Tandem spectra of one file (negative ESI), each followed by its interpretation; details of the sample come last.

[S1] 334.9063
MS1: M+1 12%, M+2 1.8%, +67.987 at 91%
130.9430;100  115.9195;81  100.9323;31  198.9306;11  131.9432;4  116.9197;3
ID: Reads as inorganic or metal-containing ion. Eluted at 11.2 min. CE 40.

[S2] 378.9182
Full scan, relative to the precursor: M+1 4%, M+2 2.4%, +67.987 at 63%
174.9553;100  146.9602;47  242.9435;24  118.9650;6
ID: Reads as inorganic or metal-containing ion. Eluted at 11.2 min. CE 40.

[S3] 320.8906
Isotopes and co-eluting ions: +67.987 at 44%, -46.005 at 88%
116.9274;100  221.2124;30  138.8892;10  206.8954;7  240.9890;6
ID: Reads as inorganic or metal-containing ion. Eluted at 11.2 min. CE 40.

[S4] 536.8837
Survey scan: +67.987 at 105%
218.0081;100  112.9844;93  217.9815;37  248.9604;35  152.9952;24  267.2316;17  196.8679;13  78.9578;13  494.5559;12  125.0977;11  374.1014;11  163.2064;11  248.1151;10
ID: Reads as inorganic or metal-containing ion. A better scan would help confirm this. Eluted at 11.2 min. CE 40.

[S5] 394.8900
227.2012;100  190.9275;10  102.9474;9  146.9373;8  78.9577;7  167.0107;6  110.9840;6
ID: Reads as inorganic or metal-containing ion. A better scan would help confirm this. The spectrum may be mixed. Eluted at 11.2 min. CE 40.

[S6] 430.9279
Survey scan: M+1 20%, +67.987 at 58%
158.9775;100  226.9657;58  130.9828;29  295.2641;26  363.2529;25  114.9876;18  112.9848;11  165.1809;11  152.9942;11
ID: Reads as inorganic or metal-containing ion. Eluted at 11.2 min. CE 40.

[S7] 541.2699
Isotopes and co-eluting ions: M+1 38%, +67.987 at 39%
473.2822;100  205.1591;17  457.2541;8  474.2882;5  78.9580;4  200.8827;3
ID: Ion C29H43NaO6P-, likely [M-H+HCOONa]- of C28H43O4P; structure open. This ion alone may not settle the call. Eluted at 11.2 min. CE 40.

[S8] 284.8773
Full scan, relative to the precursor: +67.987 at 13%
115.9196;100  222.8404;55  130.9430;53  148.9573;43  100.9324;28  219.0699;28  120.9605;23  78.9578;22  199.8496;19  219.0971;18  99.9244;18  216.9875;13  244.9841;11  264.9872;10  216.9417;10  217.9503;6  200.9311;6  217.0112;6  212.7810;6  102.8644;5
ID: Reads as inorganic or metal-containing ion. Eluted at 11.2 min. CE 40.

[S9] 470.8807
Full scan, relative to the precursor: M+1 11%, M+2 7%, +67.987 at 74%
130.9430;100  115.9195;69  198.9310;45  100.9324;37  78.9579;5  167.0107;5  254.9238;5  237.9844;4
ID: Reads as inorganic or metal-containing ion. Eluted at 11.2 min. CE 40.

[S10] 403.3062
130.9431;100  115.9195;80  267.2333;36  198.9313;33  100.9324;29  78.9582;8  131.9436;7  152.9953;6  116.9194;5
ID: Tentative composition C22H43O6-. Some main peaks are unassigned, so the spectrum may be mixed. The spectrum may be mixed. Eluted at 11.2 min. CE 40.

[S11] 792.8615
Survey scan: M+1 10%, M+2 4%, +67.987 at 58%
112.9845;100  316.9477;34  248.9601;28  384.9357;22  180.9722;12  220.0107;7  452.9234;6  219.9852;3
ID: Probably not a sample metabolite as such: salt cluster ion, C12H8O20F6Na9-. Eluted at 11.2 min. CE 40.

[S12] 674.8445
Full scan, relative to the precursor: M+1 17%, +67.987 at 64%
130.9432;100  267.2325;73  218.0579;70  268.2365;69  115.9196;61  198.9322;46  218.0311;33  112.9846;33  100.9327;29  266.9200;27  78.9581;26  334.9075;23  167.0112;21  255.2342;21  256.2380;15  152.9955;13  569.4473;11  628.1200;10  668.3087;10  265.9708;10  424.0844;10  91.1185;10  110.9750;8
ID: Reads as inorganic or metal-containing ion. Eluted at 11.2 min. CE 40.

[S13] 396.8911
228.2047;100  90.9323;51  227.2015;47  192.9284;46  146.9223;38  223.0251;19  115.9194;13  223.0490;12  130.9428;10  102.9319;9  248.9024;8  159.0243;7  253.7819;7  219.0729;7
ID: Reads as inorganic or metal-containing ion. A better scan would help confirm this. The spectrum may be mixed. Eluted at 11.2 min. CE 40.

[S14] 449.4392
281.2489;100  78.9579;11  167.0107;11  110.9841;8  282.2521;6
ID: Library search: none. Formula candidates: C30H57O2- 0.32. The spectrum may be mixed. Eluted at 11.2 min. CE 40.

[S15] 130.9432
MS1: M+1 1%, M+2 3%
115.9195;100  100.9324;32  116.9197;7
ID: Reads as inorganic or metal-containing ion. Eluted at 11.2 min. CE 40.

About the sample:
Species: Edwardsiella tarda
Instrument: Agilent 6470A
Sample metadata: strain: ATCC 15947; medium: M9 minimal medium; time: 5 h; treatment: exogenous L-arginine; material: Bacterial cells; sample source: Wild-type
Dataset: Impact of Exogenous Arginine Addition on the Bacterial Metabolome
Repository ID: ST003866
